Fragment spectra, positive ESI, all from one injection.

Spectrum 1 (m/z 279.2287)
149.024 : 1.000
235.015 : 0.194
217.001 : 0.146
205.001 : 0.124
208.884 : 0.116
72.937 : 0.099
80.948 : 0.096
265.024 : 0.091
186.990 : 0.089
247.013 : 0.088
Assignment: No confident formula. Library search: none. The spectrum may be mixed. RT = 949 s Energy setting: 32.

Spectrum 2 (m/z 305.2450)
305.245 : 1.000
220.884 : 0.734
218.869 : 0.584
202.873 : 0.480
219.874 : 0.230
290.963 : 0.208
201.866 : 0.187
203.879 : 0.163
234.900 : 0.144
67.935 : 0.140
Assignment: Composition C18H34NaO2+; not identified further. Another ion of the same compound would help confirm this. Some main peaks are unassigned, so the spectrum may be mixed. The spectrum may be mixed. RT = 949 s Energy setting: 32.

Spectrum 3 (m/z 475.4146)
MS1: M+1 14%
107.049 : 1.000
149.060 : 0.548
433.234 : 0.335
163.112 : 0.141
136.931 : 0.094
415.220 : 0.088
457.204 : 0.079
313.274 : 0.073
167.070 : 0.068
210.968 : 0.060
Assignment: [M+H]+ of C31H54O3; a weak lead is octadecyl 3-(3-tert-butyl-4-hydroxyphenyl)propanoate, CCCCCCCCCCCCCCCCCCOC(=O)CCc1ccc(O)c(C(C)(C)C)c1 or something close to it. Confidence 0.69. RT = 944 s Energy setting: 32.
Annotated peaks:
- 107.049 = C7H7O+
- 149.060 = C9H9O2+
- 163.112 = C11H15O+
- 167.070 = C9H11O3+
- 313.274 = C19H37O3+
Possible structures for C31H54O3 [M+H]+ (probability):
- octadecyl 3-(3-tert-butyl-4-hydroxyphenyl)propanoate, CCCCCCCCCCCCCCCCCCOC(=O)CCc1ccc(O)c(C(C)(C)C)c1: 69%
- tetradecyl 3-(3,5-ditert-butyl-4-hydroxyphenyl)propanoate, CCCCCCCCCCCCCCOC(=O)CCc1cc(C(C)(C)C)c(O)c(C(C)(C)C)c1: 4%
- something else: 27%

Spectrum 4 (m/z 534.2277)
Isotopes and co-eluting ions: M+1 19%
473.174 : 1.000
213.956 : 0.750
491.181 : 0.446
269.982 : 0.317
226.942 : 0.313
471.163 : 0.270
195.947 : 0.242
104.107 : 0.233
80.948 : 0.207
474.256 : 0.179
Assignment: By mass alone: 104.107 C5H14NO+. No confident formula. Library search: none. RT = 953 s Energy setting: 32.

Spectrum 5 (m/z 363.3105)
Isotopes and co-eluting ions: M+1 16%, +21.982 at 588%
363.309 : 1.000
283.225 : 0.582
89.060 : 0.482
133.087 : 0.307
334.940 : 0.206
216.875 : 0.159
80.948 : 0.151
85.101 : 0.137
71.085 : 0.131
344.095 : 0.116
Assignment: Composition C20H43O5+; not identified further. This scan alone may not settle the call. RT = 947 s Energy setting: 32.

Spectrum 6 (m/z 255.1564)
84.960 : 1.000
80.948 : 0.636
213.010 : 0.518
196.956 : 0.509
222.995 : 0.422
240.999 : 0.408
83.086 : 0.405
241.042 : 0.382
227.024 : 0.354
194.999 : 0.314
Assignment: By mass alone: 83.086 C6H11+. No confident formula. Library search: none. The spectrum may be mixed. RT = 952 s Energy setting: 32.

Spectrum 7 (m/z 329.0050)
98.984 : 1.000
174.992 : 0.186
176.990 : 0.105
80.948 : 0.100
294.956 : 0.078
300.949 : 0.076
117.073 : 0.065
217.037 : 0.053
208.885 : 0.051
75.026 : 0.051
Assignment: Likely inorganic or metal-containing ion. Confidence 0.80. The spectrum may be mixed. RT = 951 s Energy setting: 32.

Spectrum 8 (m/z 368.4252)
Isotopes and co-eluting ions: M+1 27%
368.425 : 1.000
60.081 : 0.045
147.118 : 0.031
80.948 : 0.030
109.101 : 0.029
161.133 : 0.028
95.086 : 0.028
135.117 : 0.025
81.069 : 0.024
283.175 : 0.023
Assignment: Ion formula probably C25H54N+. RT = 946 s Energy setting: 32.

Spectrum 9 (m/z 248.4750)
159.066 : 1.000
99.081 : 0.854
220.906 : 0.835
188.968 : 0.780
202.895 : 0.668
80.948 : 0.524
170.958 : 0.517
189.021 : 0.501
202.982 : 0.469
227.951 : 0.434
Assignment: No confident formula. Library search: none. The spectrum may be mixed. RT = 949 s Energy setting: 32.

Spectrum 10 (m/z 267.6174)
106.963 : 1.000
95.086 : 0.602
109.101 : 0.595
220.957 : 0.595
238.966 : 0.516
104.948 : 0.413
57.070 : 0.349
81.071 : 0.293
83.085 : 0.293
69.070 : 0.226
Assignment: By mass alone: 57.070 C4H9+. No confident formula. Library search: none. The spectrum may be mixed. RT = 945 s Energy setting: 32.

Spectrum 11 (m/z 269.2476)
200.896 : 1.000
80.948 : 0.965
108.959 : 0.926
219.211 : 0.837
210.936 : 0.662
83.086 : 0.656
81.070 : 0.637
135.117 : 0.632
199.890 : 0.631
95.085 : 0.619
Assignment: Composition C17H33O2+; not identified further. The spectrum may be mixed. RT = 947 s Energy setting: 32.

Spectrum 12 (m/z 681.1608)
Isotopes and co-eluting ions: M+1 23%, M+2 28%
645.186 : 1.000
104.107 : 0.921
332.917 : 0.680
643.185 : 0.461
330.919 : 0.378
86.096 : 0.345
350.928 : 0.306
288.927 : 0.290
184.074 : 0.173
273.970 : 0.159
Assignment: Losses from the precursor: HCl to 645.186. By mass alone: 104.107 C5H14NO+, 86.096 C5H12N+. No confident formula. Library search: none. RT = 941 s Energy setting: 32.

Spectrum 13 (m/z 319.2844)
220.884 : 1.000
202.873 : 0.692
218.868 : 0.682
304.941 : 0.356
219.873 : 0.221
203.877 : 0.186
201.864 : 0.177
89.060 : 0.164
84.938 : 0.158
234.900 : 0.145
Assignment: Ion formula probably C18H39O4+. This spectrum alone may not be enough to confirm it. Some main peaks are unassigned, so the spectrum may be mixed. The spectrum may be mixed. RT = 945 s Energy setting: 32.

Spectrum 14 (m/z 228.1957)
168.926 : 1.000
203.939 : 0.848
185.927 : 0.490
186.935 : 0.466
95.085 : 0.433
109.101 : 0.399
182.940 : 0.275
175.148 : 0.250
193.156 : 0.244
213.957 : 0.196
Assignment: Ion formula probably C13H26NO2+. This spectrum alone may not be enough to confirm it. The spectrum may be mixed. RT = 949 s Energy setting: 32.

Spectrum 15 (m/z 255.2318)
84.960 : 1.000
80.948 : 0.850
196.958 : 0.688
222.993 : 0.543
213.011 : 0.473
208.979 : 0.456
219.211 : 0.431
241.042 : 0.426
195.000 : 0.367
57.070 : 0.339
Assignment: Ion formula probably C16H31O2+. Some main peaks are unassigned, so the spectrum may be mixed. The spectrum may be mixed. RT = 953 s Energy setting: 32.

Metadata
Acquired on: Thermo Q Exactive HF-X Orbitrap
Preparation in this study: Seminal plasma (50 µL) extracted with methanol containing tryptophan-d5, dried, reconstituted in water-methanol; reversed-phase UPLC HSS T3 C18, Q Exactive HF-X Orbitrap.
Run type: pooled QC
Sample metadata: chromatography: Reversed phase; Acquity UPLC HSS T3 C18 (100 x 2.1mm, 1.8um); material: Seminal plasma
Project: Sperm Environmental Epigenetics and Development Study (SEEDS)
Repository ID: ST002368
